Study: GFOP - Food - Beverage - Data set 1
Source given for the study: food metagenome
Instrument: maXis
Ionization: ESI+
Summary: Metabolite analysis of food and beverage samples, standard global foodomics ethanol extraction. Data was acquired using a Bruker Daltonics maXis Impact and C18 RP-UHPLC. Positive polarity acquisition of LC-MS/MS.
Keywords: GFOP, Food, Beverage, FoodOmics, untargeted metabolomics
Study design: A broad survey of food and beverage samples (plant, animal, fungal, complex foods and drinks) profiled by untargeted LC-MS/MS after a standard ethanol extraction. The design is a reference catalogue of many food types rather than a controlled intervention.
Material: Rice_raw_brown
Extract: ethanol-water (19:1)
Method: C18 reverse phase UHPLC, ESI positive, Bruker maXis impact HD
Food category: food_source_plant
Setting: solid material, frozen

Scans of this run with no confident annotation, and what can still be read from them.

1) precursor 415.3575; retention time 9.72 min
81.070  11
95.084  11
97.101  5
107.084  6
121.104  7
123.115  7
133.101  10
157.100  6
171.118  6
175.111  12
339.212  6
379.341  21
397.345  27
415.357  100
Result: The ion is C28H47O2+.

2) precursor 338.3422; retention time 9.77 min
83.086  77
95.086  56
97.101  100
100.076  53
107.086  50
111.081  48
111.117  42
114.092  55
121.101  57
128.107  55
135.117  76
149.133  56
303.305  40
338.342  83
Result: C22H44NO+; most likely C22H43NO as [M+H]+. No structure assigned. Class: Fatty Acyls. (p = 0.96).
Peak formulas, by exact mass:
338.342 precursor
303.305 C22H39+ loss of H2O + NH3
149.133 C11H17+
135.117 C10H15+
128.107 C7H14NO+
121.101 C9H13+
114.092 C6H12NO+
111.117 C8H15+
111.081 C7H11O+
107.086 C8H11+
100.076 C5H10NO+
97.101 C7H13+
95.086 C7H11+
83.086 C6H11+

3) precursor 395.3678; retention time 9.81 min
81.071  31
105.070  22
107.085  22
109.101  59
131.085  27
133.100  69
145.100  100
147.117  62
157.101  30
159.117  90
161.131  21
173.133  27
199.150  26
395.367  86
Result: Ion formula probably C29H47+. Class: Steroids and steroid derivatives. (p = 0.88).
Possible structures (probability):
Ikshusterol, CCC(CCC(C)C1CCC2C3C(O)C=C4CC(O)CCC4(C)C3CCC12C)C(C)C as [M+H-2H2O]+: 0.19
Stigmast-4-ene-3,6-diol, CCC(CCC(C)C1CCC2C3CC(O)C4=CC(O)CCC4(C)C3CCC12C)C(C)C as [M+H-2H2O]+: 0.04
CCC(CCC(C)C1CCC2C3C=CC4=CC=CCC4(C)C3CCC12C)C(C)C as [M+H]+: 0.04
none of these: 0.73
Peak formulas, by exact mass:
395.367 precursor
173.133 C13H17+
159.117 C12H15+
157.101 C12H13+
147.117 C11H15+
109.101 C8H13+
107.085 C8H11+
105.070 C8H9+
81.071 C6H9+

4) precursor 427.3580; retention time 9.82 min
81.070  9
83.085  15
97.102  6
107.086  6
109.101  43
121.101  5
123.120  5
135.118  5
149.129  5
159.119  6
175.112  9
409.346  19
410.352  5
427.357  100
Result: C29H47O2+; most likely C29H46O2 as [M+H]+. No structure assigned. (p = 0.76).
Peak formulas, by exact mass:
427.357 precursor
409.346 C29H45O+ loss of H2O
175.112 C12H15O+
135.118 C10H15+
121.101 C9H13+
109.101 C8H13+
107.086 C8H11+
83.085 C6H11+
81.070 C6H9+

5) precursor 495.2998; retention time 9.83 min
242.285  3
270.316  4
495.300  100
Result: Ion formula probably C33H39N2O2+. A better scan would help confirm this.

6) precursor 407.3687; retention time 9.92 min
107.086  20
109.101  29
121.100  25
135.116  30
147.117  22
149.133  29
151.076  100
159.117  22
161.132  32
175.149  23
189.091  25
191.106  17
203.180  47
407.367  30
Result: Low-mass fragments fit 159.117 C12H15+, 149.133 C11H17+, 147.117 C11H15+, 107.086 C8H11+.

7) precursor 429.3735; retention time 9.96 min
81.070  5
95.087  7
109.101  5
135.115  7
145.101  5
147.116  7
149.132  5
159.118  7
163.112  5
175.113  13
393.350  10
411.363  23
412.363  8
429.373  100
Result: Tentatively CCC(CCC(C)C1CCC2C3C(=O)C=C4CC(O)CCC4(C)C3CCC12C)C(C)C or a related isomer (C29H48O2, [M+H]+). Class: Steroids and steroid derivatives. (p = 0.51).
Possible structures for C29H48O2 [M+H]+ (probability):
CCC(CCC(C)C1CCC2C3C(=O)C=C4CC(O)CCC4(C)C3CCC12C)C(C)C: 0.35
CCC(CCC(C)C1CCC2C3C(C=O)=C4CC(O)CCC4(C)C3CCC12C)C(C)C: 0.07
Stigmastane-3,6-dione, CCC(CCC(C)C1CCC2C3CC(=O)C4CC(=O)CCC4(C)C3CCC12C)C(C)C: 0.05
none of these: 0.53
Peak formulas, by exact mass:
429.373 precursor
411.363 C29H47O+ loss of H2O
175.113 C12H15O+
163.112 C11H15O+
159.118 C12H15+
149.132 C11H17+
145.101 C11H13+
109.101 C8H13+
81.070 C6H9+

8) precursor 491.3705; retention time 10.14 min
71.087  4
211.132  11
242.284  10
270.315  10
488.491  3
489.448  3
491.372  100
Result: Ion formula probably C28H52NaO5+. Possibly formed in the source.

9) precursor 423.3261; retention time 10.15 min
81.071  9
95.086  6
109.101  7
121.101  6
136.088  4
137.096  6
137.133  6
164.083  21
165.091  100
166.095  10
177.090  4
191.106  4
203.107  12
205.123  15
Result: Ion formula probably C29H43O2+. Class: Prenol lipids. (p = 0.69).
Possible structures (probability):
Vatiquinone, CC(C)=CCCC(C)=CCCC(C)=CCCC(C)(O)CCC1=C(C)C(=O)C(C)=C(C)C1=O as [M+H-H2O]+: 0.07
CC(C=CC1C(C)CCCC1(C)C)=CC=CC1(C)CCc2c(C)c(O)c(C)c(C)c2O1 as [M+H]+: 0.06
CC(C)=CCCC(C)=CCCC(C)=CC=CC1(C)CCc2c(C)c(O)c(C)c(C)c2O1 as [M+H]+ (in silico): 0.04
none of these: 0.83
Peak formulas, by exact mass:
205.123 C13H17O2+
203.107 C13H15O2+
165.091 C10H13O2+
164.083 C10H12O2+•
137.133 C10H17+
137.096 C9H13O+
121.101 C9H13+
109.101 C8H13+
95.086 C7H11+
81.071 C6H9+

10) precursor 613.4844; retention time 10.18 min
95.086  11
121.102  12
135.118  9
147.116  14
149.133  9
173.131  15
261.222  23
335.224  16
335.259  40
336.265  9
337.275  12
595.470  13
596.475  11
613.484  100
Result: Ion formula probably C39H65O5+.
Peak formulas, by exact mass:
613.484 precursor
337.275 C21H37O3+
335.259 C21H35O3+
335.224 C20H31O4+
261.222 C18H29O+
149.133 C11H17+
147.116 C11H15+
121.102 C9H13+
95.086 C7H11+

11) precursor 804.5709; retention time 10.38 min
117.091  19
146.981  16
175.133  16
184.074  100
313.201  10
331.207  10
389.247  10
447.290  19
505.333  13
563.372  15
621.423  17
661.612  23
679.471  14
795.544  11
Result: Low-mass fragments fit 117.091 C6H13O2+.

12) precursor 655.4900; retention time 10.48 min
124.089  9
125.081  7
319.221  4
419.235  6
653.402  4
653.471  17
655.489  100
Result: Ion formula probably C39H68NaO6+. A better scan would help confirm this.

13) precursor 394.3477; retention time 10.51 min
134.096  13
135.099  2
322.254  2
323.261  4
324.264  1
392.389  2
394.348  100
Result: [M+H]+ of C28H43N, probably DODPA, CC(C)(C)CC(C)(C)c1ccc(Nc2ccc(C(C)(C)CC(C)(C)C)cc2)cc1. Class: Benzene and substituted derivatives. (p = 0.71).
Possible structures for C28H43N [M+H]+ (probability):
DODPA, CC(C)(C)CC(C)(C)c1ccc(Nc2ccc(C(C)(C)CC(C)(C)C)cc2)cc1: 0.71
CCCCCC(C)(C)c1ccc(Nc2ccc(C(C)(C)CCCCC)cc2)cc1: 0.12
CCC(C)(C)C(C)(C)c1ccc(Nc2ccc(C(C)(C)C(C)(C)CC)cc2)cc1: 0.04
none of these: 0.13
Peak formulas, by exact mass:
394.348 precursor
323.261 C23H33N+•
322.254 C23H32N+ from *C(C)(C)c1ccc(Nc2ccc(C(C)(C)CC(C)(C)C)cc2)cc1
134.096 C9H12N+

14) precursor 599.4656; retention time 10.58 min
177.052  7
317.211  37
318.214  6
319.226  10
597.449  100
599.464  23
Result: C36H64NaO5+; most likely C36H64O5 as [M+Na]+. No structure assigned.

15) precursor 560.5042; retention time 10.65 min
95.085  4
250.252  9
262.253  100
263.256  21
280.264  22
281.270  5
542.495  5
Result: Tentatively the lipid Cer 36:4;O2 (C36H65NO3, [M+H]+). (p = 0.50).
Peak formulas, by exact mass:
542.495 C36H64NO2+ loss of H2O
280.264 C18H34NO+
262.253 C18H32N+
95.085 C7H11+

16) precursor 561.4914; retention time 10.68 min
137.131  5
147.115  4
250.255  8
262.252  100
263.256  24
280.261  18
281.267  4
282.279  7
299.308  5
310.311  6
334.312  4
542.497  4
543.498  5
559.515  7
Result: Ion formula probably C36H65O4+. A better scan would help confirm this. Some main peaks are unassigned, so the spectrum may be mixed.

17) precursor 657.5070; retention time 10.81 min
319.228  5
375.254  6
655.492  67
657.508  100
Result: The ion is C39H70NaO6+.

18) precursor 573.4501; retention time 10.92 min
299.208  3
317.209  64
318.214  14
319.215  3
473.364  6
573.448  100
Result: Ion formula probably C34H62NaO5+. Another ion of the same compound would help confirm this. (p = 0.80).
Peak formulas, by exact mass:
573.448 precursor
317.209 C18H30NaO3+

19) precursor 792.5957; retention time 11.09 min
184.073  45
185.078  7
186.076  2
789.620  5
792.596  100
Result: C46H83NO7P+; most likely C46H82NO7P as [M+H]+. No structure assigned. Class: Glycerophospholipids. (p = 0.89).
Peak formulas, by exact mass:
792.596 precursor
184.073 C5H15NO4P+

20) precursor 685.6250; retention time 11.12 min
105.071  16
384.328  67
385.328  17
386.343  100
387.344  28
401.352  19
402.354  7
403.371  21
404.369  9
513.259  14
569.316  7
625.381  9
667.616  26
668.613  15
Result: Losses from the precursor: H2O to 667.616. Ranked ion formulas (unconfirmed): C44H81N2O3+ (score 0.86, explains 38%). If right, neutral C44H80N2O3, [M+H]+. If C44H81N2O3+: peaks explained: 667.616 C44H79N2O2+, 401.352 C26H45N2O+, 386.343 C26H44NO+, 384.328 C26H42NO+, 105.071 C8H9+.

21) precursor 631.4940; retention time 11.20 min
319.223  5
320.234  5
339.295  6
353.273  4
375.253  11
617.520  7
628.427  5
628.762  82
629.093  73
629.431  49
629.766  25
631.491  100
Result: Ion formula probably C37H68NaO6+. Some main peaks are unassigned, so the spectrum may be mixed.

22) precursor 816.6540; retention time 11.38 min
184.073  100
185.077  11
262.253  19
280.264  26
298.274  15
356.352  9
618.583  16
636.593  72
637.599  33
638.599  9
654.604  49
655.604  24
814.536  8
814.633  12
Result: Losses from the precursor: C6H10O5 to 654.604, C6H12O6 to 636.593.

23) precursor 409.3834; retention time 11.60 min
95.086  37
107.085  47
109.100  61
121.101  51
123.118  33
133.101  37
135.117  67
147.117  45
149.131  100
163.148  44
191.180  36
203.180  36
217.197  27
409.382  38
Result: The ion is C30H49+. (p = 1.00).
Peak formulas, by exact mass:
409.382 precursor
203.180 C15H23+
191.180 C14H23+
163.148 C12H19+
147.117 C11H15+
135.117 C10H15+
133.101 C10H13+
123.118 C9H15+
121.101 C9H13+
109.100 C8H13+
95.086 C7H11+

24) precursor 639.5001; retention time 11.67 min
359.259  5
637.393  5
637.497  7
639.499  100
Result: Ion formula probably C41H67O5+.

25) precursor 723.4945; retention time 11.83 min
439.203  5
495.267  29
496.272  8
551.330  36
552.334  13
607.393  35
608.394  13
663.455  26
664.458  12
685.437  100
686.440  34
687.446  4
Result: The ion is C39H73NaO8P+. A better scan would help confirm this. Some main peaks are unassigned, so the spectrum may be mixed.

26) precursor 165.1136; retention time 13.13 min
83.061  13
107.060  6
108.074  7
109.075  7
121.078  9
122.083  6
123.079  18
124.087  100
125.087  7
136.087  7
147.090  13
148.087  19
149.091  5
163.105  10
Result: Ion formula probably C8H13N4+. (p = 0.81).
Peak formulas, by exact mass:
148.087 C8H10N3+ loss of NH3
136.087 C7H10N3+ loss of CH3N
124.087 C6H10N3+ loss of C2H3N
123.079 C6H9N3+•
107.060 C6H7N2+ loss of C2H6N2
83.061 C4H7N2+ loss of C4H6N2

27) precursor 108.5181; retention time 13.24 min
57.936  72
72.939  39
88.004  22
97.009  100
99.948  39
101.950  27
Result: Likely inorganic or metal-containing ion. A better scan would help confirm this. (p = 0.78)
